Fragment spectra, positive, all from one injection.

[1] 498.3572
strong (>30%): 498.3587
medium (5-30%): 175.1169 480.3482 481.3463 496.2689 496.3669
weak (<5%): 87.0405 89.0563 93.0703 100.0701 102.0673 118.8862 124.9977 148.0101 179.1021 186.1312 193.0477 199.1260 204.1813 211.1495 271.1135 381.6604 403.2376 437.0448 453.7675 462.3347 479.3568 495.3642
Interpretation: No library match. No formula scored well. Losses from the precursor: 2 H2O to 462.3347. Small ions: 93.0703 C7H9+. Eluted at 274 s.

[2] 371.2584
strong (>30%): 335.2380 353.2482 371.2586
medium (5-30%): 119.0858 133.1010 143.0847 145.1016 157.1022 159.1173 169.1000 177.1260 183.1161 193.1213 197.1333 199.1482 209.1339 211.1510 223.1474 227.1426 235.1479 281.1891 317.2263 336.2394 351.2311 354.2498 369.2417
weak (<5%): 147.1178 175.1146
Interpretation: Ion C24H35O3+, likely [M+H-2H2O]+ of C24H38O5; structure open. Eluted at 268 s.

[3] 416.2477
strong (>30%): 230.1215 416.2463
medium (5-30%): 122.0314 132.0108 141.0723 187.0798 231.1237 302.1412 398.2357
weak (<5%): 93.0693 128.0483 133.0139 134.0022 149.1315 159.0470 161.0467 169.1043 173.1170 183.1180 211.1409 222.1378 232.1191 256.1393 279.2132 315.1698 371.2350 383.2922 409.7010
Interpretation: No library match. No formula scored well. Losses from the precursor: H2O to 398.2357. Small ions: 173.1170 C9H17O3+, 149.1315 C11H17+, 93.0693 C7H9+. Eluted at 265 s.

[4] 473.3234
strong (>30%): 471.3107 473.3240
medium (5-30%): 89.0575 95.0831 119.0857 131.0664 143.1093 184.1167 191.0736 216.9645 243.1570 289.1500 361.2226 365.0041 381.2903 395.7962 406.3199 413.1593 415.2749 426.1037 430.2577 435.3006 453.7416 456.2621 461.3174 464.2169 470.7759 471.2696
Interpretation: Ion formula C27H46NaO5+; adduct and structure open. This ion alone may not settle the call. Eluted at 276 s.

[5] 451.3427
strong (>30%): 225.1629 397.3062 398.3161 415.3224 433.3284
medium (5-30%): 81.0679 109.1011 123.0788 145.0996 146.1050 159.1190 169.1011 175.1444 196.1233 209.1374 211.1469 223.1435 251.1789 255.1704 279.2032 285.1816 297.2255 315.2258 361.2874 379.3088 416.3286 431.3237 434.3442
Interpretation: Tentative composition C27H47O5+. Eluted at 275 s.

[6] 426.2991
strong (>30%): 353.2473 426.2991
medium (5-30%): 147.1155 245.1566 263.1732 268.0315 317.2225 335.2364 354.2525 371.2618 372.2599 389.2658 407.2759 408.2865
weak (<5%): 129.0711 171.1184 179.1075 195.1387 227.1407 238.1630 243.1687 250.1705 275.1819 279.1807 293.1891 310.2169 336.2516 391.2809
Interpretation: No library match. No formula scored well. Losses from the precursor: H2O to 408.2865. Eluted at 271 s.

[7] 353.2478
strong (>30%): 245.1540 [C16H21O2+] 271.1705 353.2481 [C24H33O2+ precursor]
medium (5-30%): 143.0855 [C11H11+] 145.1014 [C11H13+] 157.1013 [C12H13+] 169.1016 [C13H13+] 170.1078 [C13H14+•] 171.1161 [C13H15+] 183.1176 185.1324 [C14H17+] 196.1247 [C15H16+•] 199.1489 209.1323 [C16H17+] 225.1644 227.1442 235.1490 246.1567 253.1593 272.1719 285.1854 [C19H25O2+] 297.1850 [C20H25O2+] 311.2002 [C21H27O2+] 317.2270 [C24H29+] 335.2369 [C24H31O+] 336.2400
weak (<5%): 195.1166 [C15H15+] 197.1333
Interpretation: Ion formula C24H33O2+; adduct and structure open. Class: Steroids and steroid derivatives. Eluted at 268 s.

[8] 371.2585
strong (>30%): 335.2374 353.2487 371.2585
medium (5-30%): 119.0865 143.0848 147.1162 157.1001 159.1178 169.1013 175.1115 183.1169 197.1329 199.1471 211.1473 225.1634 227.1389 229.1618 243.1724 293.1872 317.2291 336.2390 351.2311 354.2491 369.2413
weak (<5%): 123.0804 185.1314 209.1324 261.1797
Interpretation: Ion C24H35O3+, likely [M+H-2H2O]+ of C24H38O5; structure open. Eluted at 270 s.

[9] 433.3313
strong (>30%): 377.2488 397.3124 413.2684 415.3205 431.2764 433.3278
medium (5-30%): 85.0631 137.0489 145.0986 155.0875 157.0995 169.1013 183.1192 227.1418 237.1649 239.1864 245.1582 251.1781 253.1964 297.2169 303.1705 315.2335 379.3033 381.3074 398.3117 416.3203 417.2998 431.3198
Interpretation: Ion formula C27H45O4+; adduct and structure open. Eluted at 275 s.

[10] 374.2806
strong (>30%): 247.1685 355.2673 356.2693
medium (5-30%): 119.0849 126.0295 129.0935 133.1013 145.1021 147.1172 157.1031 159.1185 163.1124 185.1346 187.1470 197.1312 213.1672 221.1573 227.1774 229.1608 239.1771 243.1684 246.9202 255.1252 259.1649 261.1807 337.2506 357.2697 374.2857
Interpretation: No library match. No formula scored well. Losses from the precursor: H2O to 356.2693. Small ions: 133.1013 C10H13+, 119.0849 C9H11+. Eluted at 266 s.

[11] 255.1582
strong (>30%): 195.1366 [C12H19O2+]
medium (5-30%): 119.0841 127.1106 [C8H15O+] 135.0797 [C9H11O+] 137.0969 139.0738 140.9995 150.1372 175.1454 184.1368 194.1675 196.1429 215.1037 225.1319 226.1160 237.1311 239.1472 255.1605 [C14H23O4+ precursor]
weak (<5%): 123.0814 123.1155 130.1407 149.0986 149.1323 [C11H17+] 151.1458 183.1386 184.0693 232.9222 251.1761
Interpretation: Ion C14H23O4+, likely [M+H]+ of C14H22O4; structure open. A better scan would help confirm this. Eluted at 277 s.

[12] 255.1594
strong (>30%): 195.1378 [C12H19O2+]
medium (5-30%): 81.0723 95.0857 [C7H11+] 109.0995 110.1049 111.0657 123.0772 131.0884 133.0817 135.0802 [C9H11O+] 137.0963 [C9H13O+] 139.0722 140.0858 149.1305 151.1089 151.1488 165.1019 175.1478 [C13H19+] 193.1618 199.0976 213.1689 214.1148 221.0761 232.1245 237.1540 239.1547
weak (<5%): 167.1403 201.1265 [C14H17O+]
Interpretation: Tentative composition C14H23O4+. A better scan would help confirm this. Eluted at 275 s.

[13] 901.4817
strong (>30%): 413.3066 431.3154 [C27H43O4+] 432.3201
medium (5-30%): 129.0541 [C6H9O3+] 147.0669 157.0994 253.1936 [C19H25+] 271.2055 [C19H27O+] 273.0989 309.1142 310.1246 414.3047 431.2713 [C33H35+] 471.1635 [C25H27O9+] 593.3859 [C30H57O11+] 594.3823 739.4307 755.4073 [C35H63O17+] 756.4175
weak (<5%): 127.0377 [C6H7O3+] 163.0570 281.2221 311.1263 313.1949 325.1129 433.3177 822.5179 884.4744
Interpretation: [M+H]+ of C45H72O18; a weak lead is CC1OC(OC2C(OC3CCC4(C)C(=CCC5C4CCC4(C)C5CC5OC6(CCC(CO)CO6)C(C)C54)C3)OC(CO)C(O)C2OC2OC(CO)C(O)C(O)C2O)C(O)C(O)C1O or something close to it. Class: Steroids and steroid derivatives. Eluted at 273 s.

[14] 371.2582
strong (>30%): 335.2378 353.2476 [C24H33O2+] 371.2584 [C24H35O3+ precursor]
medium (5-30%): 133.1011 [C10H13+] 157.1021 159.1176 169.1011 [C13H13+] 171.1173 [C13H15+] 193.1215 [C12H17O2+] 197.1331 209.1323 [C16H17+] 211.1483 [C16H19+] 227.1433 [C16H19O+] 245.1542 311.2008 [C21H27O2+] 317.2253 [C24H29+] 336.2385 351.2313 354.2512 369.2435
weak (<5%): 119.0843 [C9H11+] 131.0855 [C10H11+] 145.1014 [C11H13+] 155.0835 183.1177 199.1501 223.1485 [C17H19+] 225.1625 [C17H21+]
Interpretation: Ion C24H35O3+, likely [M+H-2H2O]+ of C24H38O5; structure open. Class: Steroids and steroid derivatives. Eluted at 268 s.
Ranked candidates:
- 0.16 7-Ketodeoxycholic acid, CC(CCC(=O)O)C1CCC2C3C(=O)CC4CC(O)CCC4(C)C3CC(O)C12C as [M+H-2H2O]+
- 0.03 3-Oxo-5beta-chola-7,9(11)-dien-24-oic Acid, CC(CCC(=O)O)C1CCC2C3=CCC4CC(=O)CCC4(C)C3=CCC21C as [M+H]+
- 0.81 not listed

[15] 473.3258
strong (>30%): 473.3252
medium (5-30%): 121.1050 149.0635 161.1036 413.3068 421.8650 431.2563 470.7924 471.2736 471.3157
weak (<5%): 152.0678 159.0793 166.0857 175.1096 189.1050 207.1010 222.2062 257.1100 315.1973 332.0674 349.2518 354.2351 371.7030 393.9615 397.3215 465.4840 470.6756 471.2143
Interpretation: Ion formula C29H45O5+; adduct and structure open. A better scan would help confirm this. Eluted at 275 s.

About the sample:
Species: Homo sapiens
Instrument: maXis impact HD
Material: stool (fecal swab)
Method: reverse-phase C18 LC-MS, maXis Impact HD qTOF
Extract: 90% ethanol-water
Title: American Gut Phase 1 - Metabolomics
